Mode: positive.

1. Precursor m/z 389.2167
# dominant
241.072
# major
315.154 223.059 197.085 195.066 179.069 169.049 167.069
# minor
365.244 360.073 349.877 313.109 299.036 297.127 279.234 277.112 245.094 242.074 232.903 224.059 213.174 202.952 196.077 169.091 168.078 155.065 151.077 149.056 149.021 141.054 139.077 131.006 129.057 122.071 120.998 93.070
Best ion formula, uncertain: C19H33O8+. This scan alone may not settle the call. Some main peaks are unassigned, so the spectrum may be mixed. Observed at 408 s.

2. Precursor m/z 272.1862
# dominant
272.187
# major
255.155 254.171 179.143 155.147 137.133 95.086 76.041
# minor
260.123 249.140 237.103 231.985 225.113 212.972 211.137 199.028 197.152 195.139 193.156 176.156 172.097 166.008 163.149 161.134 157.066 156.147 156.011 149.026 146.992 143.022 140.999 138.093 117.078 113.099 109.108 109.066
By mass alone: 163.149 C12H19+, 137.133 C10H17+, 109.066 C7H9O+, 95.086 C7H11+. Observed at 385 s.

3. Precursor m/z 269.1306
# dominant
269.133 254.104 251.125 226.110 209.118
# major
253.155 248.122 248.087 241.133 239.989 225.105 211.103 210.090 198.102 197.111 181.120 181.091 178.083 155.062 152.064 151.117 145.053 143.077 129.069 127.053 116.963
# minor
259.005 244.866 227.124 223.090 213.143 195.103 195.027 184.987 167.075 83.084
Precursor loses C2H6O to 223.090. Observed at 374 s.

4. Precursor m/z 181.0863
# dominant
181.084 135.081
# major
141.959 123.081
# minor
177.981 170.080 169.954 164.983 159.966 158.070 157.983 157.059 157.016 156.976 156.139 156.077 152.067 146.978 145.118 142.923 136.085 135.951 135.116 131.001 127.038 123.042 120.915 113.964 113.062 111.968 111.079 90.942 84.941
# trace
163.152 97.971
Precursor loses CH2O2 to 135.081. By mass alone: 135.081 C9H11O+. Observed at 379 s.

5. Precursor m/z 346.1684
# dominant
346.170 179.143 [C12H19O+]
# major
180.146
# minor
344.196 223.167 193.158 175.149 [C13H19+] 163.151 123.080 [C8H11O+] 109.068 95.085 [C7H11+]
# trace
328.159 290.927 289.132 283.083 248.047 235.040 205.167 198.962 168.977 119.086 101.042
Best ion formula, uncertain: C16H28NO5S+. Observed at 385 s.

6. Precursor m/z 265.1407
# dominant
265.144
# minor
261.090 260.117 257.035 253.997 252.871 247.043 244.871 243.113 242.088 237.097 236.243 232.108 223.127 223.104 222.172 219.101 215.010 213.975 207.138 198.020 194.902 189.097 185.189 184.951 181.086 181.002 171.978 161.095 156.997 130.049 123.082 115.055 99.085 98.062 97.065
Precursor loses C2H6O to 219.101. By mass alone: 97.065 C6H9O+. Observed at 386 s.

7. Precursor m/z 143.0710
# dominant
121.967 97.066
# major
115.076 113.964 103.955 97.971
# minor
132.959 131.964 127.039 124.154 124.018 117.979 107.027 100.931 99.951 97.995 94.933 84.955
Ion formula C7H11O3+; adduct and structure open. May be an in-source fragment. Some main peaks are unassigned, so the spectrum may be mixed. Observed at 388 s.

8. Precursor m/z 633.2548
# dominant
633.256 [C33H37N4O9+ precursor] 299.139 [C14H21NO6+•]
# minor
531.147 429.162 [C17H25N4O9+] 300.140 285.125 [C16H17N2O3+] 281.131 271.144 [C13H21NO5+•] 255.114 [C15H15N2O2+] 225.102
# trace
603.674 590.171 574.179 544.160 487.127 [C25H19N4O7+] 472.132 471.124 [C31H19O5+] 430.162 [C21H24N3O7+] 428.157 427.149 [C17H23N4O9+] 327.133 326.127 317.113 301.125 286.134 283.107 273.126 257.131 253.133 239.115 [C10H15N4O3+] 224.092 [C11H14NO4+] 211.090 207.113 [C11H15N2O2+] 205.099 198.118 187.087 [C11H11N2O+]
Best ion formula, uncertain: C33H37N4O9+. Observed at 408 s.

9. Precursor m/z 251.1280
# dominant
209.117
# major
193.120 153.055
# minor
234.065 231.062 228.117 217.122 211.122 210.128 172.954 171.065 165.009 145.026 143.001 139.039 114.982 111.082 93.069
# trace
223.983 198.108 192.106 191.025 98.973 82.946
Ion formula C14H19O4+; adduct and structure open. This scan alone may not settle the call. Observed at 421 s.

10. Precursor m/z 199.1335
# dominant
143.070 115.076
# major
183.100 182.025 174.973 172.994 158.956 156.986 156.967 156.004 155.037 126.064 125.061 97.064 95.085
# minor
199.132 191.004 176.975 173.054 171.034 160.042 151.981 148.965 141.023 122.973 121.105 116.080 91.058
Best ion formula, uncertain: C11H19O3+. This ion alone may not settle the call. Observed at 387 s.

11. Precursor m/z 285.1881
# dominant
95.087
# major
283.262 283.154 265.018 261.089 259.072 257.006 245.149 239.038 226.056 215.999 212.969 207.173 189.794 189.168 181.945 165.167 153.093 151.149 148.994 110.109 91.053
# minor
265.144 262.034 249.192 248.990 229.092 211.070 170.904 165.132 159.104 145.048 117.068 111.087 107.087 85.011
Ion formula C16H29O2S+; adduct and structure open. This ion alone may not settle the call. Some main peaks are unassigned, so the spectrum may be mixed. Observed at 418 s.

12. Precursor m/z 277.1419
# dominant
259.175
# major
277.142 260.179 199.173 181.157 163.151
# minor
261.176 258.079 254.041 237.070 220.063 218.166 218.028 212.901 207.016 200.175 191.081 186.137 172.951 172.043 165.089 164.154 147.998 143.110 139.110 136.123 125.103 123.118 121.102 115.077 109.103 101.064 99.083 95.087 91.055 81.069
By mass alone: 123.118 C9H15+, 121.102 C9H13+, 91.055 C7H7+. Observed at 388 s.

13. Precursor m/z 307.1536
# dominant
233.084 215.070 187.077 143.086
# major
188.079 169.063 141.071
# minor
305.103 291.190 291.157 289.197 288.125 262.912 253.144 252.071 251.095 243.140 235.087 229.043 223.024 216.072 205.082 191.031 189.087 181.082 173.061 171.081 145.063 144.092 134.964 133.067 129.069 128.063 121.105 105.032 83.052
Ion formula C17H23O5+; adduct and structure open. Some main peaks are unassigned, so the spectrum may be mixed. Observed at 415 s.

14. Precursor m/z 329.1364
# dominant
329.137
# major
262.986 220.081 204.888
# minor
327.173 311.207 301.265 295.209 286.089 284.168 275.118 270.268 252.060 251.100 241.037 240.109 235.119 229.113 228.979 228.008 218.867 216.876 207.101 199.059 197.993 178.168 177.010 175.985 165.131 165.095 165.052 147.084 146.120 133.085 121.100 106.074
Ion formula C17H22NaO5+; adduct and structure open. This ion alone may not settle the call. Some main peaks are unassigned, so the spectrum may be mixed. Observed at 416 s.

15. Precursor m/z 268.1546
# dominant
151.113 [C10H15O+]
# major
268.157 [C14H22NO4+ precursor]
# minor
237.102 201.082 183.069 165.128 [C11H17O+] 152.115
# trace
219.090 209.118 123.079 122.071
Best ion formula, uncertain: C14H22NO4+. This scan alone may not settle the call. Observed at 377 s.

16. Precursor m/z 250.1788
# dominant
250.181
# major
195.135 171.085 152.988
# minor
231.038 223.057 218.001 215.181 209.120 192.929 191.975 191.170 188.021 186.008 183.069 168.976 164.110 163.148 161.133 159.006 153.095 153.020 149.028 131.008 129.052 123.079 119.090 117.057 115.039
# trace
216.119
Unknown. Observed at 384 s.

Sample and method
Source: Mus musculus
Instrument: maXis 4G
Preparation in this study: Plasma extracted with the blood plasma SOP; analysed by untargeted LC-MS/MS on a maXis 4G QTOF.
Group: germ-free mouse
Study: Nobel twin study blood plasma
Repository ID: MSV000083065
